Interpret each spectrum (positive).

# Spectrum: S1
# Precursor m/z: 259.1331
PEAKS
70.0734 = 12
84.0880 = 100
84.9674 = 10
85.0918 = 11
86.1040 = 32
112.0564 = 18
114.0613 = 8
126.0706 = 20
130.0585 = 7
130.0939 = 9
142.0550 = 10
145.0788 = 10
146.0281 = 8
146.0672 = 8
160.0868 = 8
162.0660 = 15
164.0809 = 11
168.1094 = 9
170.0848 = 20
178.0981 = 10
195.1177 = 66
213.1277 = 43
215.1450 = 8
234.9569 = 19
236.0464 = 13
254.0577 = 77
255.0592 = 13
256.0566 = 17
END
Mass differences fit CH2O2 to 213.1277, CH2O2 + H2O to 195.1177. Formula: undetermined. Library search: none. RT = 0.6 min

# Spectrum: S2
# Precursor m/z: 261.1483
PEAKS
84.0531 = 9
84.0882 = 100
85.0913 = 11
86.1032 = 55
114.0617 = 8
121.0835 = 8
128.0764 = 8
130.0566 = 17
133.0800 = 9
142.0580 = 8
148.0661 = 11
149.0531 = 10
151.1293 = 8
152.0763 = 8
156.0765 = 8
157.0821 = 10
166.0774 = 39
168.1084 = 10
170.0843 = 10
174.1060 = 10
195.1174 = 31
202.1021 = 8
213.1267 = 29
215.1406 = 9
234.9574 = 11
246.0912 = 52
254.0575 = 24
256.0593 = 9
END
Tentative composition C11H21N2O5+. A better scan would help confirm this. Much of the strong signal is not assigned to this ion. RT = 0.6 min

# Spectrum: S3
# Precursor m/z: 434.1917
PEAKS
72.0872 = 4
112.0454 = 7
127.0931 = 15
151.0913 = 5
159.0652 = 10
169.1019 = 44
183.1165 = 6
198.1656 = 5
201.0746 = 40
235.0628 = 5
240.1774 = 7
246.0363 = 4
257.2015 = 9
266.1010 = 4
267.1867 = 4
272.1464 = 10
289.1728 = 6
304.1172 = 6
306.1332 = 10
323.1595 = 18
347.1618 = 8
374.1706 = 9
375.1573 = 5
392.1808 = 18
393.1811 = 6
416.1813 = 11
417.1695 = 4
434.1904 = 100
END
Mass differences fit H2O to 416.1813, C2H2O to 392.1808, C2H4O2 to 374.1706. Candidate ion formulas, none certain: C22H26F2N3O4+ (score 0.15, explains 96%). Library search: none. RT = 0.8 min

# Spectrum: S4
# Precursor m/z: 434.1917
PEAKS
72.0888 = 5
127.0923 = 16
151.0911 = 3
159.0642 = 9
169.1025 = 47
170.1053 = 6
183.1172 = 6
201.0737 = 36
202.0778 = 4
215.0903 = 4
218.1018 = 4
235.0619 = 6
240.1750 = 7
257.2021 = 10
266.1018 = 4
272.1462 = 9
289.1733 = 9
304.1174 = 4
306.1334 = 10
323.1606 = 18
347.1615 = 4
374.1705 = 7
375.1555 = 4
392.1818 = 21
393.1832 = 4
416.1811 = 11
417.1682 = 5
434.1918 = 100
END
Ion C17H32N5O4S2+, likely [M+H]+ of C17H31N5O4S2; structure open. RT = 0.9 min.
Fragment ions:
- 151.0911 = C5H15N2OS+
- 169.1025 = C13H13+
- 183.1172 = C14H15+
- 201.0737 = C13H13S+
- 215.0903 = C14H15S+
- 218.1018 = C13H16NS+
- 266.1018 = C9H20N3O2S2+
- 289.1733 = C12H25N4O2S+
- 304.1174 = C12H22N3O2S2+
- 306.1334 = C12H24N3O2S2+
- 323.1606 = C12H27N4O2S2+
- 347.1615 = C14H27N4O2S2+ (C3H5NO2 lost)
- 374.1705 = C15H28N5O2S2+ (C2H4O2 lost)
- 375.1555 = C15H27N4O3S2+ (C2H5NO lost)
- 392.1818 = C15H30N5O3S2+ (C2H2O lost)
- 416.1811 = C17H30N5O3S2+ (H2O lost)
- 417.1682 = C17H29N4O4S2+ (NH3 lost)
- 434.1918 = precursor

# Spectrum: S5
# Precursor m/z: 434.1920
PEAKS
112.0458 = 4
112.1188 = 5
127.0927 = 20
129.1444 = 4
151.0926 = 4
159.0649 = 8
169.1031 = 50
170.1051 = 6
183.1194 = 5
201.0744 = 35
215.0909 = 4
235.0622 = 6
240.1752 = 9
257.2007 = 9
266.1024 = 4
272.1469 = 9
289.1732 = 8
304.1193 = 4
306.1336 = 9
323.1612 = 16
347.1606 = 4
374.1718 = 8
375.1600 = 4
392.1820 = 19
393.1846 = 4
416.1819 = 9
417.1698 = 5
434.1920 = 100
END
Ion C17H32N5O4S2+, likely [M+H]+ of C17H31N5O4S2; structure open. A better scan would help confirm this. RT = 0.9 min.
Fragment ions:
- 169.1031 = C13H13+
- 183.1194 = C14H15+
- 201.0744 = C13H13S+
- 215.0909 = C14H15S+
- 289.1732 = C12H25N4O2S+
- 304.1193 = C12H22N3O2S2+
- 306.1336 = C12H24N3O2S2+
- 323.1612 = C12H27N4O2S2+
- 347.1606 = C14H27N4O2S2+ (C3H5NO2 lost)
- 374.1718 = C15H28N5O2S2+ (C2H4O2 lost)
- 392.1820 = C15H30N5O3S2+ (C2H2O lost)
- 416.1819 = C17H30N5O3S2+ (H2O lost)
- 434.1920 = precursor

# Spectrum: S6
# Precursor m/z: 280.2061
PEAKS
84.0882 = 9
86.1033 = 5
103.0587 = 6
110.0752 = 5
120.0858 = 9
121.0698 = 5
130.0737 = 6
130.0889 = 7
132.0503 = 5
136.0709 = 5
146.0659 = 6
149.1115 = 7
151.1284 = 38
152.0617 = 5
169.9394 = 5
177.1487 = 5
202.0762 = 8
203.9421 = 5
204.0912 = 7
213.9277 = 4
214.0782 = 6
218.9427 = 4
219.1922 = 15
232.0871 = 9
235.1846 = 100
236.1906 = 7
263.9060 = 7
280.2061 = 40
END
Tentative composition C15H26N3O2+. Much of the strong signal is not assigned to this ion. RT = 1.0 min

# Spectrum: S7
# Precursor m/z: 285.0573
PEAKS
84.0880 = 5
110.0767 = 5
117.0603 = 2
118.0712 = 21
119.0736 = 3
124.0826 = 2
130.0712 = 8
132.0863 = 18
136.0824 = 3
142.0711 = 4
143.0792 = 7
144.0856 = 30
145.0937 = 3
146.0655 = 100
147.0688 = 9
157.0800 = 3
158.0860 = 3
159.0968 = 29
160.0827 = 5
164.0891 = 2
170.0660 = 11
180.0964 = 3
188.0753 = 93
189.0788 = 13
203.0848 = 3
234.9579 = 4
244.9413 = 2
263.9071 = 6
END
Composition C11H13N2O5S+; not identified further. Much of the strong signal is not assigned to this ion. RT = 1.0 min

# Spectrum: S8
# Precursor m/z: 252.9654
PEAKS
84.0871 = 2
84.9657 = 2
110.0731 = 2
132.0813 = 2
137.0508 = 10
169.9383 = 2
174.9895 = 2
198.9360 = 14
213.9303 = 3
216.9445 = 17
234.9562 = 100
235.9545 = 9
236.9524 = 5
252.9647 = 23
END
Reads as inorganic or metal-containing ion. RT = 1.2 min

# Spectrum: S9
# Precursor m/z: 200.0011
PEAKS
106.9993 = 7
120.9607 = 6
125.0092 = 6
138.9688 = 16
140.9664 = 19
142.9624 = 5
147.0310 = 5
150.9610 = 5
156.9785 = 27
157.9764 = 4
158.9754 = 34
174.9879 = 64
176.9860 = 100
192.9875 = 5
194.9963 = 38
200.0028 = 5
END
Reads as inorganic or metal-containing ion. RT = 1.3 min

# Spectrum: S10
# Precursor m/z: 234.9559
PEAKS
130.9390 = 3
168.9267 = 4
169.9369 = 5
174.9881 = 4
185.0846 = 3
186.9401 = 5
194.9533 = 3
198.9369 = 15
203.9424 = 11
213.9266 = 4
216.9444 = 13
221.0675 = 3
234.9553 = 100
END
Reads as inorganic or metal-containing ion. RT = 1.3 min

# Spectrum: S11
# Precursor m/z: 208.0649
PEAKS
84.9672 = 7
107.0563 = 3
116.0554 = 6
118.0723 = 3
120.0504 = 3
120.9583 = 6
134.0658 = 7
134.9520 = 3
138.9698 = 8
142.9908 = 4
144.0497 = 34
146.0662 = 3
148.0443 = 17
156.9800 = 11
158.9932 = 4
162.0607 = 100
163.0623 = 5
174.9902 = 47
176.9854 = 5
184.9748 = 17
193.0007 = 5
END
Likely calcium adduct ion: CaC7H15NO2Na+. RT = 1.4 min

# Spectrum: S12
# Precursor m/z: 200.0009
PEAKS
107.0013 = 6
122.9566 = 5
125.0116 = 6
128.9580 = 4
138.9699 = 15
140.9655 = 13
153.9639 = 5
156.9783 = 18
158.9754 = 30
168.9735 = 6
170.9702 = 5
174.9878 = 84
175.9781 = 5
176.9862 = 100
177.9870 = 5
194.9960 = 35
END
Reads as inorganic or metal-containing ion. RT = 1.4 min

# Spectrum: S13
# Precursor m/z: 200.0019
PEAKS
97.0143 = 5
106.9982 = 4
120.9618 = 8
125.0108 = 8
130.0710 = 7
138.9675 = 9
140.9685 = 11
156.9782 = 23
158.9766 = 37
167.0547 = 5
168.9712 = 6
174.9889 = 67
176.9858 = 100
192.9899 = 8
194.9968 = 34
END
Reads as inorganic or metal-containing ion. RT = 1.5 min

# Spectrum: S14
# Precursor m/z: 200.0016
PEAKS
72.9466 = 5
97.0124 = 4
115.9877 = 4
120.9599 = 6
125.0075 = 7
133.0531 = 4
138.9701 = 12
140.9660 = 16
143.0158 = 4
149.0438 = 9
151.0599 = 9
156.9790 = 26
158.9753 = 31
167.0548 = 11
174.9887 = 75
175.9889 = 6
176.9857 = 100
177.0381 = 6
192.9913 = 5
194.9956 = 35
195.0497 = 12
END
Reads as inorganic or metal-containing ion. RT = 1.6 min

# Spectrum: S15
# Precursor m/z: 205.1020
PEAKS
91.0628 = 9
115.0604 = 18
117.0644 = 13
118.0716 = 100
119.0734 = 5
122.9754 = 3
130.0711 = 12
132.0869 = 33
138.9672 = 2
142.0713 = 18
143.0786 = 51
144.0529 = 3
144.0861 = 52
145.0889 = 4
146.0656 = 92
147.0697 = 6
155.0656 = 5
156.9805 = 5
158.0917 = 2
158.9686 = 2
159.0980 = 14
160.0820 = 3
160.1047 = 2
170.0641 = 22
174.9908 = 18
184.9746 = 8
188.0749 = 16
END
Mass differences fit NH3 to 188.0749, H2O + NH3 to 170.0641, C2H5NO2 to 130.0711. Formula: undetermined. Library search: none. RT = 1.6 min

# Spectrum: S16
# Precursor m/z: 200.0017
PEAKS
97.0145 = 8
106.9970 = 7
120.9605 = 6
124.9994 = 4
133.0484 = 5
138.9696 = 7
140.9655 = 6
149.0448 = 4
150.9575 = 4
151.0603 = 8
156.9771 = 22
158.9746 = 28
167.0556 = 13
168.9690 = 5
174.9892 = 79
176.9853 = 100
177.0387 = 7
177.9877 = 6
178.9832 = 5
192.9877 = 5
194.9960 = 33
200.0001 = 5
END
Reads as inorganic or metal-containing ion. RT = 1.7 min

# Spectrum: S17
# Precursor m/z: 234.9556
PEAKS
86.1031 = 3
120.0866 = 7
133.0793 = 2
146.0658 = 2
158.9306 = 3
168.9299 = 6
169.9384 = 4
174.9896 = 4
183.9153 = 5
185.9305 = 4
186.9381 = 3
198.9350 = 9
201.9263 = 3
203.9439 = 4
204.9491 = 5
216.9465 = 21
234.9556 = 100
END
Reads as inorganic or metal-containing ion. RT = 1.7 min

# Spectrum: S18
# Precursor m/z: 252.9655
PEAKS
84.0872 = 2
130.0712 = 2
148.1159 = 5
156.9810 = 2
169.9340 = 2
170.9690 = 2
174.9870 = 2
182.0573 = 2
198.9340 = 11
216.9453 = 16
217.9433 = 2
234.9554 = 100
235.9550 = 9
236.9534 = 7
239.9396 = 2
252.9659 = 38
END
Reads as inorganic or metal-containing ion. RT = 1.8 min

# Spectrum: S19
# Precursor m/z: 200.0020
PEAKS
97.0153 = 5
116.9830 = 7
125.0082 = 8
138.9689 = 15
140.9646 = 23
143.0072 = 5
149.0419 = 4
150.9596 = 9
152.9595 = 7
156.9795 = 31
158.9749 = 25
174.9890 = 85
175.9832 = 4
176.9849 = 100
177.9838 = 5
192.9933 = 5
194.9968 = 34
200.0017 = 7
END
Reads as inorganic or metal-containing ion. RT = 1.8 min

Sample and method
Species: Mus musculus
Instrument: impact
Study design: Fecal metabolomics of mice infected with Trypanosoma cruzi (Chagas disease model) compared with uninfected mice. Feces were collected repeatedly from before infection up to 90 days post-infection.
Sample metadata: method: LC-MS C18 positive ESI, maXis Impact; health: Chagas disease (infected); material: feces; treatment: Trypanosoma cruzi infection (CL+Luc); time: day 90 post-infection; latitude and longitude as deposited: 32.84 N, 117.26 W; extract: 50% methanol; infection phase: post
